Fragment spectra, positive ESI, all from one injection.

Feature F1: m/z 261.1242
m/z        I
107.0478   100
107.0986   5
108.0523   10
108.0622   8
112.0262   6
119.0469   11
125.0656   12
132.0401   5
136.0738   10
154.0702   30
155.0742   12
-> Likely cyclo(tyrosyl-prolyl), O=C1NC(Cc2ccc(O)cc2)C(=O)N2CCCC12 or a close isomer (C14H16N2O3, [M+H]+). Likely class: Carboxylic acids and derivatives. This scan alone may not settle the call. (p = 0.85). Observed at 1.5 min.
Structure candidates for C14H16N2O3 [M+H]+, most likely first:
85% cyclo(tyrosyl-prolyl), O=C1NC(Cc2ccc(O)cc2)C(=O)N2CCCC12
15% none of these
Peak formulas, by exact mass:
107.0478 = C7H7O+

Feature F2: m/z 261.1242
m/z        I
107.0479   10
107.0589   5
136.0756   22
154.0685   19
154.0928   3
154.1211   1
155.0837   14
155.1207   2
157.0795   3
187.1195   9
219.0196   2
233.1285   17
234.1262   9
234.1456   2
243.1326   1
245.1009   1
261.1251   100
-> Tentatively cyclo(tyrosyl-prolyl), O=C1NC(Cc2ccc(O)cc2)C(=O)N2CCCC12 or a related isomer (C14H16N2O3, [M+H]+). Observed at 1.5 min.

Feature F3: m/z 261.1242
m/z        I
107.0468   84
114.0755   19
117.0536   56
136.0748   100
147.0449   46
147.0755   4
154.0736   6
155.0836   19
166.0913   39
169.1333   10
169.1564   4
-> Tentatively cyclo(tyrosyl-prolyl), O=C1NC(Cc2ccc(O)cc2)C(=O)N2CCCC12 or a related isomer (C14H16N2O3, [M+H]+). Likely class: Carboxylic acids and derivatives. (p = 0.57). Observed at 1.5 min.
Structure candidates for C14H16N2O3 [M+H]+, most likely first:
33% cyclo(tyrosyl-prolyl), O=C1NC(Cc2ccc(O)cc2)C(=O)N2CCCC12
67% none of these
Peak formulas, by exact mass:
147.0755 = C5H11N2O3+
147.0449 = C9H7O2+
136.0748 = C8H10NO+
117.0536 = C5H9O3+

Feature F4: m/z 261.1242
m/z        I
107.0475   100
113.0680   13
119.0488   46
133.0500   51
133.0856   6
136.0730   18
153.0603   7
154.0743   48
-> Composition C14H17N2O3+; not identified further. This scan alone may not settle the call. Some main peaks are unassigned, so the spectrum may be mixed. Observed at 1.5 min.

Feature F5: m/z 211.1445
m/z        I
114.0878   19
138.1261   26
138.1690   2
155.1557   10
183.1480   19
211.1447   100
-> Composition C11H19N2O2+; not identified further. This scan alone may not settle the call. Observed at 1.6 min.

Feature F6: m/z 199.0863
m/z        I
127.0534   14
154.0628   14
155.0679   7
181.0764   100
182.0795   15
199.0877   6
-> Likely formula C12H10N2O ([M+H]+, ion C12H11N2O+). This scan alone may not settle the call. (p = 0.82). Observed at 1.8 min.
Structure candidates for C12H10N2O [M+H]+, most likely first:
30% 4-Nitrosodiphenylamine, O=Nc1ccc(Nc2ccccc2)cc1
70% none of these
Peak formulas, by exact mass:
199.0877 = C12H11N2O+ (precursor)
181.0764 = C12H9N2+ (loss of H2O)
127.0534 = C10H7+ (loss of C2H4N2O)

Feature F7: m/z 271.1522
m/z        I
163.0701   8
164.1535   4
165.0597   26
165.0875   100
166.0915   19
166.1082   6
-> No confident match or formula. Observed at 1.9 min.

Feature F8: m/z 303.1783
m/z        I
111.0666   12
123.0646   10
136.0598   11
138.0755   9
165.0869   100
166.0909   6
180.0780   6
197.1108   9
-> Tentative composition C11H23N6O4+. (p = 0.66). Observed at 1.9 min.
Peak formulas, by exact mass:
138.0755 = C4H12NO4+
136.0598 = C4H10NO4+
123.0646 = C4H11O4+
111.0666 = C4H7N4+

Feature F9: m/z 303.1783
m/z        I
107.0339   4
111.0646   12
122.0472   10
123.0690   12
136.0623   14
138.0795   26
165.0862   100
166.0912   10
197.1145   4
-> Tentative composition C11H23N6O4+. (p = 0.66). Observed at 2.0 min.
Peak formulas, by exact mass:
197.1145 = C7H13N6O+
165.0862 = C5H13N2O4+
138.0795 = C7H10N2O+•
136.0623 = C5H6N5+

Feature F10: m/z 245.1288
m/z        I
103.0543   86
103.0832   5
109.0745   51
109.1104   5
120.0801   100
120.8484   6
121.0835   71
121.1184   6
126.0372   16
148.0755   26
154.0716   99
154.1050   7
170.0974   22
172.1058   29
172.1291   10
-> Composition C14H17N2O2+; not identified further. This scan alone may not settle the call. Some main peaks are unassigned, so the spectrum may be mixed. Observed at 2.0 min.

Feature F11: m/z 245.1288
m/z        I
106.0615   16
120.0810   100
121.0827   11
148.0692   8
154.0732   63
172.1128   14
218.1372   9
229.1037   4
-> Likely formula C14H16N2O2 ([M+H]+, ion C14H17N2O2+). This scan alone may not settle the call. (p = 0.78). Observed at 2.1 min.
Peak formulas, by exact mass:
172.1128 = C12H14N+ (loss of C2H3NO2)
154.0732 = C7H10N2O2+•
120.0810 = C8H10N+

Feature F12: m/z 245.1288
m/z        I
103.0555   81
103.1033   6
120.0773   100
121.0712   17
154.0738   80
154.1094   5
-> Composition C14H17N2O2+; not identified further. This scan alone may not settle the call. Observed at 2.1 min.

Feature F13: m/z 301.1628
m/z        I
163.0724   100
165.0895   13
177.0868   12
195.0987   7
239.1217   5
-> Likely formula C11H20N6O4 ([M+H]+, ion C11H21N6O4+). This scan alone may not settle the call. (p = 0.88). Observed at 2.1 min.
Structure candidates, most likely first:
15% COCNc1nc(N(CO)COC)nc(N(CO)COC)n1 as [M+H-H2O]+
6% COCNc1nc(NC(C)=O)nc(N(COC)COC)n1 as [M+H]+
5% COCN(CO)c1nc(NCO)nc(N(COC)COC)n1 as [M+H-H2O]+
3% COCNc1nc(N(C)COC)nc(N(C=O)COC)n1 as [M+H]+
71% none of these
Peak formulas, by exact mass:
195.0987 = C7H11N6O+
177.0868 = C6H13N2O4+
163.0724 = C6H7N6+

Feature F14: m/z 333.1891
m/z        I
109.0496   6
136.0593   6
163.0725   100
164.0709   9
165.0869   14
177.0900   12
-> Likely formula C12H24N6O5 ([M+H]+, ion C12H25N6O5+). This scan alone may not settle the call. (p = 0.91). Observed at 2.1 min.
Structure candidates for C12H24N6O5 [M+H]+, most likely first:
42% COCN(COC)c1nc(NCO)nc(N(COC)COC)n1
27% COCNc1nc(N(CO)COC)nc(N(COC)COC)n1
31% none of these
Peak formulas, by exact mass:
164.0709 = C9H10NO2+
163.0725 = C6H7N6+
136.0593 = C4H10NO4+

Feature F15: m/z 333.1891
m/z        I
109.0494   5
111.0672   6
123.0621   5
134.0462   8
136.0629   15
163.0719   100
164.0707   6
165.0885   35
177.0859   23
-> Likely formula C12H24N6O5 ([M+H]+, ion C12H25N6O5+). This scan alone may not settle the call. (p = 0.91). Observed at 2.1 min.
Structure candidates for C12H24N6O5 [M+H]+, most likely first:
42% COCN(COC)c1nc(NCO)nc(N(COC)COC)n1
27% COCNc1nc(N(CO)COC)nc(N(COC)COC)n1
31% none of these
Peak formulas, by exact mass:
177.0859 = C6H13N2O4+
165.0885 = C6H9N6+
164.0707 = C9H10NO2+
136.0629 = C7H8N2O+•
134.0462 = C5H4N5+
111.0672 = C4H7N4+
109.0494 = C3H9O4+

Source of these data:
Organism: Salinispora fenicalii
Mass spectrometer: 6520 Quadrupole Time-of-Flight LC/MS
Sample: time: day 7; medium: A1 medium; extract: ethyl acetate; strain: CNR_942; setting: isolation site: Palau
Study: Salinispora chemotyping project
